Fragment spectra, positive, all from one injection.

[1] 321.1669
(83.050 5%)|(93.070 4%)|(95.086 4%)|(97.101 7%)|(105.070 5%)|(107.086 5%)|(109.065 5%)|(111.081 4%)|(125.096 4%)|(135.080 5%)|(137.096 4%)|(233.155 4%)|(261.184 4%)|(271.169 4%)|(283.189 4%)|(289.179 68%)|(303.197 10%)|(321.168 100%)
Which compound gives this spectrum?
Ion formula probably C16H26NaO5+. This ion alone may not settle the call. tR 5.2 min.

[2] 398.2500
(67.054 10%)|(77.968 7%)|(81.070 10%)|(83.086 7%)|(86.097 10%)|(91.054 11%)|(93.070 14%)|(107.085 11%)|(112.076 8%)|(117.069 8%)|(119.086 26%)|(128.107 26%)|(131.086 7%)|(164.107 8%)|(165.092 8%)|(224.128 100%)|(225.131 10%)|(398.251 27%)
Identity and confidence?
Small ions: 164.107 C10H14NO+, 131.086 C10H11+, 128.107 C7H14NO+, 119.086 C9H11+, 117.069 C9H9+, 112.076 C6H10NO+, 107.085 C8H11+, 93.070 C7H9+, 91.054 C7H7+, 86.097 C5H12N+, 83.086 C6H11+, 81.070 C6H9+, 67.054 C5H7+. tR 5.6 min.

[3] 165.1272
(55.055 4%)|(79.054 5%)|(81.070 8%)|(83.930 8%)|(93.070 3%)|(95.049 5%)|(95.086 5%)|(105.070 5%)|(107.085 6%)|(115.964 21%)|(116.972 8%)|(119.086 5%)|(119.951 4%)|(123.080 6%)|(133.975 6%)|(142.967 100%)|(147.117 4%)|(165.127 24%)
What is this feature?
Ion formula probably C11H17O+. Much of the strong signal is not assigned to this ion. tR 5.5 min.

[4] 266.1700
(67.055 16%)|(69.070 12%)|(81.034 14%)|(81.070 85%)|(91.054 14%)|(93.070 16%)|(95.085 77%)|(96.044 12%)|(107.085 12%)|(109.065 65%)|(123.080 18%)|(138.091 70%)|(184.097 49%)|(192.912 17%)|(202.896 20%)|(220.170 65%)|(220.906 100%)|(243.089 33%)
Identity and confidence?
Small ions: 107.085 C8H11+, 95.085 C7H11+, 93.070 C7H9+, 91.054 C7H7+, 81.070 C6H9+, 67.055 C5H7+. tR 5.2 min.

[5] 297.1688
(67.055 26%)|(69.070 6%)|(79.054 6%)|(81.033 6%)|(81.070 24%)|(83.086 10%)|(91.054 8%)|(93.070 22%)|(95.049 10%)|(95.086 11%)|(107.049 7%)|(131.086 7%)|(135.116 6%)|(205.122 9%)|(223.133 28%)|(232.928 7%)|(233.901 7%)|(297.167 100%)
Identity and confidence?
Losses from the precursor: C6H10O5 to 135.116. Ranked ion formulas (unconfirmed): C16H25O5+ (88% of fragment height). If right, neutral C16H24O5, [M+H]+. Assuming C16H25O5+: fragment formulas: 223.133 C13H19O3+, 205.122 C13H17O2+, 135.116 C10H15+, 131.086 C10H11+, 107.049 C7H7O+, 95.086 C7H11+, 95.049 C6H7O+, 93.070 C7H9+, 91.054 C7H7+, 83.086 C6H11+, 81.070 C6H9+, 81.033 C5H5O+, 79.054 C6H7+, 69.070 C5H9+, 67.055 C5H7+. tR 5.2 min.

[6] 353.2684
(67.054 65%) C5H7+|(79.054 31%) C6H7+|(81.070 96%) C6H9+|(93.070 60%) C7H9+|(95.085 87%) C7H11+|(107.085 51%) C8H11+|(109.101 45%) C8H13+|(121.101 50%) C9H13+|(131.085 30%) C10H11+|(133.101 23%) C10H13+|(135.117 42%) C10H15+|(145.101 27%) C11H13+|(149.132 41%) C11H17+|(163.148 32%) C12H19+|(173.132 36%) C13H17+|(243.210 41%) C18H27+|(261.221 100%) C18H29O+ (C3H8O3 lost)|(294.242 26%)
Which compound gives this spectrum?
A weak lead: MG 18:3, C21H36O4, [M+H]+. Confidence 0.57. tR 5.6 min.

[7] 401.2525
(57.034 19%) C3H5O+|(67.054 74%) C5H7+|(79.055 6%) C6H7+|(81.070 13%) C6H9+|(83.085 14%) C6H11+|(85.029 6%) C4H5O2+|(93.070 8%) C7H9+|(95.085 15%) C7H11+|(107.085 5%) C8H11+|(109.101 100%) C8H13+|(110.104 4%)|(119.085 13%) C9H11+|(121.101 7%) C9H13+|(137.096 5%) C9H13O+|(155.106 8%) C9H15O2+|(173.117 20%) C9H17O3+|(229.144 13%) C12H21O4+|(257.138 14%) C13H21O5+
Identity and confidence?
C21H37O7+; most likely C21H36O7 as [M+H]+. No structure assigned. Confidence 0.77. tR 5.4 min.

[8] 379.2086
(95.085 5%) C7H11+|(96.018 13%)|(128.008 6%)|(149.057 39%) C7H10NaO2+|(179.068 5%) C8H12NaO3+|(195.098 5%)|(205.084 20%) C10H14NaO3+|(209.114 29%) C10H18NaO3+|(221.115 13%) C11H18NaO3+|(233.114 5%) C12H18NaO3+|(235.130 100%) C12H20NaO3+|(247.130 5%) C13H20NaO3+|(277.140 35%) C14H22NaO4+|(304.162 6%)|(333.166 26%)|(345.205 7%)|(361.198 6%) C19H30NaO5+ (H2O lost)|(379.208 55%) C19H32NaO6+ precursor
Best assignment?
C19H32NaO6+; most likely C19H32O6 as [M+Na]+. No structure assigned. A better scan would help confirm this. Confidence 0.89. tR 5.8 min.

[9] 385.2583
(55.055 18%) C4H7+|(57.034 21%) C3H5O+|(67.054 42%) C5H7+|(71.086 100%) C5H11+|(81.070 32%) C6H9+|(83.086 25%) C6H11+|(93.070 22%) C7H9+|(95.085 18%) C7H11+|(97.101 32%) C7H13+|(99.080 81%) C6H11O+|(107.085 20%) C8H11+|(116.047 20%)|(125.096 37%) C8H13O+|(129.054 79%) C6H9O3+|(143.070 19%) C7H11O3+|(157.086 45%) C8H13O3+|(171.101 23%) C9H15O3+|(189.112 30%) C9H17O4+
Which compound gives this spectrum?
Ion formula probably C21H37O6+. Confidence 0.89. tR 5.2 min.

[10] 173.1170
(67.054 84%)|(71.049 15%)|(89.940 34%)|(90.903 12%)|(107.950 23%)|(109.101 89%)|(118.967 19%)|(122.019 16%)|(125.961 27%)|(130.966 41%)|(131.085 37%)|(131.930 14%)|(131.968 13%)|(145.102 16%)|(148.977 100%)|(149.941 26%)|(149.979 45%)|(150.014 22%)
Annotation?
C9H17O3+; most likely C9H16O3 as [M+H]+. No structure assigned. Much of the strong signal is not assigned to this ion. tR 5.7 min.

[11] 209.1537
(67.055 30%) C5H7+|(79.055 18%) C6H7+|(81.070 98%) C6H9+|(84.960 23%)|(91.054 11%) C7H7+|(93.070 54%) C7H9+|(95.085 70%) C7H11+|(107.086 22%) C8H11+|(117.959 100%)|(121.102 20%) C9H13+ (C4H8O2 lost)|(131.086 19%) C10H11+ (C3H10O2 lost)|(135.117 53%) C10H15+ (C3H6O2 lost)|(135.970 30%)|(144.959 24%)|(149.132 58%) C11H17+ (C2H4O2 lost)|(159.117 26%) C12H15+ (CH6O2 lost)|(177.127 37%) C12H17O+ (CH4O lost)|(209.155 17%) C13H21O2+ precursor
Annotation?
Ion formula probably C13H21O2+. This spectrum alone may not be enough to confirm it. Confidence 0.68. tR 5.6 min.

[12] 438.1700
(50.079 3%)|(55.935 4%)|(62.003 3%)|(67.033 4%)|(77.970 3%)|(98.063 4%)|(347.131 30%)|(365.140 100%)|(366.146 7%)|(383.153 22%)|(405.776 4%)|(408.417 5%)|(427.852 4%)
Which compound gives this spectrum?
Ranked ion formulas (unconfirmed): C25H25FNO5+ (61% of fragment height). tR 5.4 min.

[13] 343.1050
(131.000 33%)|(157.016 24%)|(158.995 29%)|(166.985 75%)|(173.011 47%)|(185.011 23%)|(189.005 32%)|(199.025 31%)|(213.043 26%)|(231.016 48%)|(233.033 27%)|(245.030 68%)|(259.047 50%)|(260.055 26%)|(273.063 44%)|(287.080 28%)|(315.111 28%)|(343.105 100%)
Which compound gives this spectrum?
Losses from the precursor: CO to 315.111. tR 6.0 min.

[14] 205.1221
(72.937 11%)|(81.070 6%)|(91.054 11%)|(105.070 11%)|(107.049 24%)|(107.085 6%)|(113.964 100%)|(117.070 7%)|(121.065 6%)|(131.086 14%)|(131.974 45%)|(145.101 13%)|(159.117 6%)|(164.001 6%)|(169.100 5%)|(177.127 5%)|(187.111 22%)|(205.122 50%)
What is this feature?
The ion is C13H17O2+. tR 5.6 min.

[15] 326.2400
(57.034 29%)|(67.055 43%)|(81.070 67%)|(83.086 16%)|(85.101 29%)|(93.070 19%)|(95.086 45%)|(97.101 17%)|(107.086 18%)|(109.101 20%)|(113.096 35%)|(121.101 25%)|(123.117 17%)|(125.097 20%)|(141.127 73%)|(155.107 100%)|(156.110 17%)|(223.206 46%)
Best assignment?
Small ions: 141.127 C9H17O+, 125.097 C8H13O+, 123.117 C9H15+, 121.101 C9H13+, 113.096 C7H13O+, 109.101 C8H13+, 107.086 C8H11+, 97.101 C7H13+, 95.086 C7H11+, 93.070 C7H9+, 85.101 C6H13+, 83.086 C6H11+, 81.070 C6H9+, 67.055 C5H7+, 57.034 C3H5O+. tR 5.6 min.

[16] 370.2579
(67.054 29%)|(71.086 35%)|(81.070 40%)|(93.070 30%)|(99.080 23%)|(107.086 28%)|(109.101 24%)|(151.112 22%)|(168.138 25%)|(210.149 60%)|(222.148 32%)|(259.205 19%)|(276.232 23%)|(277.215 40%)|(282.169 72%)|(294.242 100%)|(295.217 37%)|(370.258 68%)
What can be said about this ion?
Ranked ion formulas (unconfirmed): C20H36NO5+ (90% of fragment height). Assuming C20H36NO5+: fragments: 294.242 C18H32NO2+, 282.169 C15H24NO4+, 277.215 C18H29O2+, 276.232 C18H30NO+, 259.205 C18H27O+, 210.149 C12H20NO2+, 168.138 C10H18NO+, 151.112 C10H15O+, 109.101 C8H13+, 107.086 C8H11+, 99.080 C6H11O+, 93.070 C7H9+, 81.070 C6H9+, 71.086 C5H11+, 67.054 C5H7+. tR 5.7 min.

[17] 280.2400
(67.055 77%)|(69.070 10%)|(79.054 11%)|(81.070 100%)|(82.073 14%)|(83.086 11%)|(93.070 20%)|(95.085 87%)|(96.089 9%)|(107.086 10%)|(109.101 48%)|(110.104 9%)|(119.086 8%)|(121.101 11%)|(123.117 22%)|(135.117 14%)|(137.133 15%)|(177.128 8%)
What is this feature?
Ion formula probably C16H35KN+. This ion alone may not settle the call. tR 5.8 min.

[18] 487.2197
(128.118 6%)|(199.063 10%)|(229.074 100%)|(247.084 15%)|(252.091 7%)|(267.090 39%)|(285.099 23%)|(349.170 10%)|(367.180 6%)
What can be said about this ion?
Small ions: 128.118 C6H14N3+. Ranked ion formulas (unconfirmed): C27H32N2NaO5+ (94% of fragment height). tR 5.4 min.

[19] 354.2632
(60.045 11%) C2H6NO+|(67.054 17%) C5H7+|(71.086 22%) C5H11+|(79.054 9%) C6H7+|(81.070 19%) C6H9+|(93.070 9%) C7H9+|(95.085 17%) C7H11+|(97.101 10%) C7H13+|(100.112 18%) C6H14N+|(107.086 10%) C8H11+|(109.101 8%) C8H13+|(121.101 11%) C9H13+|(135.117 8%) C10H15+|(151.112 11%) C10H15O+|(276.232 20%) C18H30NO+ (C2H6O3 lost)|(277.215 40%)|(294.241 100%)|(354.263 28%) C20H36NO4+ precursor
Identity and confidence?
The ion is C20H36NO4+. Confidence 1.00. tR 5.3 min.

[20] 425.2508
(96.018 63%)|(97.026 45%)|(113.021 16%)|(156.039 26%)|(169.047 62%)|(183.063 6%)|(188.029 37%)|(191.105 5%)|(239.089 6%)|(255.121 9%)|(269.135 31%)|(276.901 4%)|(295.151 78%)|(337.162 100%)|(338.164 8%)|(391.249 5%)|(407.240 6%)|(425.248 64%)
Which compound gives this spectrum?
Ranked ion formulas (unconfirmed): C21H38NaO7+ (85% of fragment height). tR 5.9 min.

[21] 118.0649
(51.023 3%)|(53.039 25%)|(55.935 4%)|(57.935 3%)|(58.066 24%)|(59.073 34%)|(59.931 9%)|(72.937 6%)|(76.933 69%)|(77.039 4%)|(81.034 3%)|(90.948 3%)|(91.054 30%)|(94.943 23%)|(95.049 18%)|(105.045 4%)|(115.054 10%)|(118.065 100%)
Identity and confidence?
The ion is C8H8N+. tR 5.8 min.

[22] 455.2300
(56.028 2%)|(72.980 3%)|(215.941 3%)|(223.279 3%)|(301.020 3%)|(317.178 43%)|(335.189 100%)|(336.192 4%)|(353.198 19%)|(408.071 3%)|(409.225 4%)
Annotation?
Ranked ion formulas (unconfirmed): C20H39O9S+ (66% of fragment height). tR 5.8 min.

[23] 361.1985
(56.933 3%)|(57.034 3%) C3H5O+|(81.070 3%) C6H9+|(87.034 2%)|(107.085 3%) C8H11+|(131.086 3%) C10H11+|(157.101 3%) C12H13+|(235.916 3%)|(315.157 13%) C17H24NaO4+ (C2H6O lost)|(361.198 100%) C19H30NaO5+ precursor
Annotation?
Ion formula probably C19H30NaO5+. Confidence 0.74. tR 5.6 min.

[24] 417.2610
(85.028 3%) C4H5O2+|(119.085 11%) C9H11+|(120.089 5%)|(177.193 2%)|(194.787 2%)|(395.978 2%)|(417.261 100%) C23H38NaO5+ precursor
Which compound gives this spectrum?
Ion formula probably C23H38NaO5+. A better scan would help confirm this. Confidence 0.74. tR 5.9 min.

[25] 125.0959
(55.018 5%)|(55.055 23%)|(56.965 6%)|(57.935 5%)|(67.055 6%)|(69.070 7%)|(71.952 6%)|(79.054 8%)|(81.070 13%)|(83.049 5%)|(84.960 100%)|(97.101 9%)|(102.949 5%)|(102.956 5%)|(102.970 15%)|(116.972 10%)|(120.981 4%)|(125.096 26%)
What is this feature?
The ion is C8H13O+. Much of the strong signal is not assigned to this ion. tR 5.6 min.

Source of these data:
Species: Mus musculus
Acquired on: Q Exactive
Run details: sex: female; method: C18 reverse phase, positive ESI, Q Exactive; extract: methanol-water (1:1); material: ovary
Data set: ABX 3D Mouse Plates 17-21
Repository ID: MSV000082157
